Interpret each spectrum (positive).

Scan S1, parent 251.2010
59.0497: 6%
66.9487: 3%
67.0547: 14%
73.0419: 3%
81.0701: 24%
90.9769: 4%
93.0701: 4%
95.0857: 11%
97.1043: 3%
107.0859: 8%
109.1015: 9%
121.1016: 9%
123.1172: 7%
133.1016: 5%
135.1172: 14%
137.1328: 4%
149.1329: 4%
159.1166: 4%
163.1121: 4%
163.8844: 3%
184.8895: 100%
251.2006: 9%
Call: Composition C16H27O2+; not identified further. Much of the strong signal is not assigned to this ion. Observed at 7.2 min.

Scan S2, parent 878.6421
55.0548: 15% C4H7+
55.9193: 5%
57.0704: 24% C4H9+
59.0497: 100% C3H7O+
60.0542: 4%
69.0703: 5% C5H9+
83.0858: 6% C6H11+
87.0807: 10% C5H11O+
87.1232: 5%
89.0599: 39% C4H9O2+
91.8917: 13%
101.0598: 11% C5H9O2+
101.0963: 14% C6H13O+
103.0755: 27% C5H11O2+
115.1121: 7% C7H15O+
131.1073: 7% C7H15O2+
133.0864: 7% C6H13O3+
145.1228: 7% C8H17O2+
146.1287: 4%
149.8965: 4%
159.1382: 31% C9H19O2+
164.1394: 5%
173.1543: 5% C10H21O2+
180.1467: 5%
302.8179: 5%
330.8414: 5%
368.0443: 5%
433.7924: 6%
489.7714: 5%
773.0425: 6%
831.0275: 6%
843.8495: 6%
Call: Best ion formula, uncertain: C43H92NO16+. Observed at 5.4 min.

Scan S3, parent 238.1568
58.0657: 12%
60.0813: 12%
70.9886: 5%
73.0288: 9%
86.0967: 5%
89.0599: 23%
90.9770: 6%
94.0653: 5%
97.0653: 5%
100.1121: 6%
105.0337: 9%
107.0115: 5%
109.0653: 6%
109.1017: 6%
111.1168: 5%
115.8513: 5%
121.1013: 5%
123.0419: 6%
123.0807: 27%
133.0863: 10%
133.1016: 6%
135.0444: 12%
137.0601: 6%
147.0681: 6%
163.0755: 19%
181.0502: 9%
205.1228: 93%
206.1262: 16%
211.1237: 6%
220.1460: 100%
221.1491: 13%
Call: Precursor loses H2O to 220.1460. Formula candidates: C10H25NO3P+ (75% of fragment height). Top candidate: [M+H]+ of C10H24NO3P. If C10H25NO3P+: assigned ions: 133.1016 C10H13+, 121.1013 C9H13+, 111.1168 C8H15+, 109.1017 C8H13+, 100.1121 C6H14N+, 94.0653 C6H8N+, 86.0967 C5H12N+, 60.0813 C3H10N+, 58.0657 C3H8N+. Observed at 4.4 min.

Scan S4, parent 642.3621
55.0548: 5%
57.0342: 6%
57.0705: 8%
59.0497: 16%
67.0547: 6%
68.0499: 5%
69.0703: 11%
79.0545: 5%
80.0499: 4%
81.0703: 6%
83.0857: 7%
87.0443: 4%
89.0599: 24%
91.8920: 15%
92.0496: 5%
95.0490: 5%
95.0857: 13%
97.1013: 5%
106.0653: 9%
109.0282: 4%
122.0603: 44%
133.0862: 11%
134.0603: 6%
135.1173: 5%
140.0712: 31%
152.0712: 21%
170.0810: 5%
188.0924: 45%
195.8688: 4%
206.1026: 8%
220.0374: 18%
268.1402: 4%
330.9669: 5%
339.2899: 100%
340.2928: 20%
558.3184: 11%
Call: Low-mass fragments fit 152.0712 C8H10NO2+, 140.0712 C7H10NO2+, 135.1173 C10H15+, 133.0862 C6H13O3+, 122.0603 C7H8NO+, 106.0653 C7H8N+, 97.1013 C7H13+, 95.0857 C7H11+, 89.0599 C4H9O2+, 83.0857 C6H11+, 81.0703 C6H9+, 79.0545 C6H7+, 69.0703 C5H9+, 68.0499 C4H6N+, 67.0547 C5H7+, 59.0497 C3H7O+, 57.0705 C4H9+, 55.0548 C4H7+. Commonly read as 89.0599 (polyethylene glycol unit), though other structures fit. Formula candidates: C29H57NO12P+ (87% of fragment height); C34H53NNaO9+ (87% of fragment height). Observed at 5.2 min.

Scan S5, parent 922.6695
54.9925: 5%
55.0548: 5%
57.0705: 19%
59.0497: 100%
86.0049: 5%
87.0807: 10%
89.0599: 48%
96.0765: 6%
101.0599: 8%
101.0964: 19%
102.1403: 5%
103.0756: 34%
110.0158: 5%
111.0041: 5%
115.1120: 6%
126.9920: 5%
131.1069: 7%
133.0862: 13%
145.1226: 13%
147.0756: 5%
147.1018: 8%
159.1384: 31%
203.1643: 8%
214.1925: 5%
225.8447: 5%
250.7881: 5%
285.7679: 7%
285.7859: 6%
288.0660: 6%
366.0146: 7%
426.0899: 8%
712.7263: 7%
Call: Low-mass fragments fit 159.1384 C9H19O2+, 147.1018 C7H15O3+, 145.1226 C8H17O2+, 133.0862 C6H13O3+, 131.1069 C7H15O2+, 115.1120 C7H15O+, 103.0756 C5H11O2+, 101.0964 C6H13O+, 101.0599 C5H9O2+, 89.0599 C4H9O2+, 87.0807 C5H11O+, 59.0497 C3H7O+, 57.0705 C4H9+. Commonly read as 89.0599 (polyethylene glycol unit), though other structures fit. Observed at 5.4 min.

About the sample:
Species: Homo sapiens
MS platform: Q Exactive
Study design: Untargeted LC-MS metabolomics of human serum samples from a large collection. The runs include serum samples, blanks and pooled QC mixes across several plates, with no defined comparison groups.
Material: serum
Study: U19 T1000 Serum Untargeted Metabolomics
